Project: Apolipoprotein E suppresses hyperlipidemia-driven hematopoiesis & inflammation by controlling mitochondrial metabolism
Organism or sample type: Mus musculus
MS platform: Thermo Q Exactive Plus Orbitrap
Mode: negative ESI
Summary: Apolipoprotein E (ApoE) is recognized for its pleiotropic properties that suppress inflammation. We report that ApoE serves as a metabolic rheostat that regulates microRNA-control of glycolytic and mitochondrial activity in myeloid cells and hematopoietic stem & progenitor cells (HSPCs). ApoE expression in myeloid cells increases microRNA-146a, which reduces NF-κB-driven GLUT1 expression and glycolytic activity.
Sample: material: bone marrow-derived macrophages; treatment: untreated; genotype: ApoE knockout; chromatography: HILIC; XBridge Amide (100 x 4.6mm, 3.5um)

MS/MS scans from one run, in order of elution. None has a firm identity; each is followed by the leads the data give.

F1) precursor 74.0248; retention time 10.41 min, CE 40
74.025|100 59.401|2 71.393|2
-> Ion formula probably C2H4NO2-. This scan alone may not settle the call.

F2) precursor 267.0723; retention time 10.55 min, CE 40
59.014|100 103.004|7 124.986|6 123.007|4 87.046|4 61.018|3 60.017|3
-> Ranked ion formulas (unconfirmed): C9H15O9- (score 0.81, explains 46%). Top candidate: [M-H]- of C9H16O9. Assuming C9H15O9-: fragment formulas: 103.004 C3H3O4-, 59.014 C2H3O2-. The spectrum may be mixed.

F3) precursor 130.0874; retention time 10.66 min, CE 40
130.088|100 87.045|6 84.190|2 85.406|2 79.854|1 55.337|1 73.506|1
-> The ion is C6H12NO2-. This scan alone may not settle the call.

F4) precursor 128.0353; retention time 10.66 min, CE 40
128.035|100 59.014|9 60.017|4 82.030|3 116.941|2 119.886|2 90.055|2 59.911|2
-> Ion formula probably C5H6NO3-.

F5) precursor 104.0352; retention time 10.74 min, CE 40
74.025|100 [C2H4NO2- glycinate] 72.009|86 [C2H2NO2- loss of CH4O] 104.035|70 [precursor]
-> Likely SERINE, NC(CO)C(=O)O (C3H7NO3, [M-H]-). Class: Carboxylic acids and derivatives.
Structure candidates for C3H7NO3 [M-H]-, most likely first: 0.89 SERINE, NC(CO)C(=O)O; 0.11 something else

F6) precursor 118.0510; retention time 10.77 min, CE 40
59.014|100 [C2H3O2- loss of C2H5NO] 76.970|57 72.009|11 [C2H2NO2- loss of C2H6O] 74.025|8 [C2H4NO2- loss of C2H4O] 118.049|7 101.006|7 60.975|5 77.021|4 94.981|4
-> Ion C4H8NO3-, likely [M-H]- of C4H9NO3; structure open. This scan alone may not settle the call. The spectrum may be mixed.
Structure candidates for C4H9NO3 [M-H]-, most likely first: 0.35 .gamma.-Amino-.beta.-hydroxybutyric acid, NCC(O)CC(=O)O; 0.10 threonine, CC(O)C(N)C(=O)O; 0.04 N-ethoxy-N-hydroxyacetamide, CCON(O)C(C)=O; 0.03 N-hydroxy-N-(2-hydroxyethyl)acetamide, CC(=O)N(O)CCO; 0.48 something else

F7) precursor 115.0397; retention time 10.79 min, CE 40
71.051|100 [C4H7O- loss of CO2] 115.040|39 [precursor] 97.030|16 [C5H5O2- loss of H2O] 71.092|15 83.917|13 51.987|12
-> Ion C5H7O3-, likely [M-H]- of C5H8O3; structure open.
Structure candidates for C5H8O3 [M-H]-, most likely first: 0.36 Levulinic acid, CC(=O)CCC(=O)O; 0.07 5-oxopentanoate, O=CCCCC(=O)O; 0.57 something else

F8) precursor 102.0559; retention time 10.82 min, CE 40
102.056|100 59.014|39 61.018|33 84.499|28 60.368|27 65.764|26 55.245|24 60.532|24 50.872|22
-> The ion is C4H8NO2-. This scan alone may not settle the call.

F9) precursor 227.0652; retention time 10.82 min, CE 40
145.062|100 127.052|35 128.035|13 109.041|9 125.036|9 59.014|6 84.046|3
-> Small ions: 145.062 C5H9N2O3-, 128.035 C5H6NO3-, 127.052 C5H7N2O2-, 59.014 C2H3O2-.

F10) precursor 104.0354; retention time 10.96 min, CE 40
74.025|100 [C2H4NO2- loss of CH2O] 72.009|97 [C2H2NO2- loss of CH4O] 104.035|54 [precursor] 74.021|17 87.092|14 61.027|14 51.991|14
-> Ion C3H6NO3-, likely [M-H]- of C3H7NO3; structure open.
Structure candidates for C3H7NO3 [M-H]-, most likely first: 0.16 SERINE, NC(CO)C(=O)O; 0.06 2-hydroxy-2-methoxyacetamide, COC(O)C(N)=O; 0.03 2,3-dihydroxypropanamide, NC(=O)C(O)CO; 0.03 N-hydroxy-2-methoxyacetamide, COCC(=O)NO; 0.72 something else

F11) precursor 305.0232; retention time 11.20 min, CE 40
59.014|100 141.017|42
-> Reads as salt cluster ion (C8H12O8Na3-).

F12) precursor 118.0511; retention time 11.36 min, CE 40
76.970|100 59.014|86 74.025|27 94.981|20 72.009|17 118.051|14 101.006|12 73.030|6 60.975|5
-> Ion C4H8NO3-, likely [M-H]- of C4H9NO3; structure open.

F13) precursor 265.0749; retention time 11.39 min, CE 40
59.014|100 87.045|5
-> Ranked ion formulas (unconfirmed): C10H17O6S- (score 0.81, explains 84%); C12H14N2O3P- (score 0.10, explains 84%); C13H14ClN2O2- (score 0.09, explains 78%). Top candidate: [M-H]- of C10H18O6S. Assuming C10H17O6S-: fragments: 87.045 C4H7O2-, 59.014 C2H3O2-.

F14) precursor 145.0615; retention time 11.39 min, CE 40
102.056|100 [C4H8NO2- loss of HNCO] 128.036|62 [C5H6NO3- loss of NH3] 87.009|40 [C3H3O3- loss of C2H6N2] 145.062|23 [precursor] 127.051|21 [C5H7N2O2- loss of H2O] 83.051|14 109.041|12 [C5H5N2O- loss of 2 H2O] 125.036|9 84.046|9 [C4H6NO- loss of CH3NO2] 127.041|8 59.014|8 [C2H3O2- acetate or sugar cross-ring ion] 74.025|5 [C2H4NO2- glycinate] 57.034|5 [C3H5O- loss of C2H4N2O2] 115.040|5 99.045|5
-> Likely Glutamine, NC(=O)CCC(N)C(=O)O (C5H10N2O3, [M-H]-). Class: Carboxylic acids and derivatives.
Structure candidates for C5H10N2O3 [M-H]-, most likely first: 0.80 Glutamine, NC(=O)CCC(N)C(=O)O; 0.20 something else

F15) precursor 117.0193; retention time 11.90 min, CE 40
73.030|100 [C3H5O2- loss of CO2] 59.014|97 [C2H3O2- loss of C2H2O2] 117.020|29 [precursor] 99.926|23 72.009|10 105.058|9 71.050|9 58.063|8 99.889|8 77.062|7
-> The ion is C4H5O4-. This scan alone may not settle the call. The spectrum may be mixed.

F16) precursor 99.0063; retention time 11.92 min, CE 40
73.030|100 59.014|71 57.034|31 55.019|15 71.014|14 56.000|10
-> Neutral losses: HNCO to 56.000. Small ions: 59.014 C2H3O2-.

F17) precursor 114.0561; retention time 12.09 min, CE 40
114.056|100 [precursor] 71.050|5 [C4H7O- loss of HNCO] 96.121|2
-> The ion is C5H8NO2-. This scan alone may not settle the call.

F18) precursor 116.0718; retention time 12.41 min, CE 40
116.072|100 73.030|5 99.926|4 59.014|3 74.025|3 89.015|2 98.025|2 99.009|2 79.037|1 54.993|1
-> The ion is C5H10NO2-.

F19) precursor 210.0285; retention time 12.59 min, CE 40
78.959|100 [O3P- metaphosphate] 96.970|4
-> Likely Phosphocreatine, CN(CC(=O)O)C(=N)NP(=O)(O)O (C4H10N3O5P, [M-H]-). Class: Carboxylic acids and derivatives.
Structure candidates for C4H10N3O5P [M-H]-, most likely first: 0.75 Phosphocreatine, CN(CC(=O)O)C(=N)NP(=O)(O)O; 0.25 something else

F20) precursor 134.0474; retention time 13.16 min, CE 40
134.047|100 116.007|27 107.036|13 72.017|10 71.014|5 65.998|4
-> The ion is C5H4N5-.

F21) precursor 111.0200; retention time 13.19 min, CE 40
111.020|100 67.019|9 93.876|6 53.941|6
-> The ion is C4H3N2O2-.

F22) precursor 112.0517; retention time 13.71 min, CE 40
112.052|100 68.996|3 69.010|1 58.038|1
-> Ion C4H6N3O-, likely [M-H]- of C4H7N3O; structure open.
